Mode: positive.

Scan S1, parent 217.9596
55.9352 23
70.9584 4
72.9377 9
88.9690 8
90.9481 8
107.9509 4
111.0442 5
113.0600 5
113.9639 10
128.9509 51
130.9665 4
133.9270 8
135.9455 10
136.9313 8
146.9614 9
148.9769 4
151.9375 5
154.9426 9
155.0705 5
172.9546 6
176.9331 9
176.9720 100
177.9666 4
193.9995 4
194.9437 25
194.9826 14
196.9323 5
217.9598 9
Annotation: Likely inorganic or metal-containing ion. tR 6.4 min.

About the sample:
Organism: Mus musculus
Mass spectrometer: Q Exactive
Study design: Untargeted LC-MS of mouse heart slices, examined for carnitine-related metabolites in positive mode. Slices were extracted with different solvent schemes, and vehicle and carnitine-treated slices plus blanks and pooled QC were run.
Method: C8 column, positive mode, Q Exactive
Latitude and longitude as deposited: 35.19 N, 97.44 W
Material: heart slices
Extract: methanol-water (1:1)
Dataset: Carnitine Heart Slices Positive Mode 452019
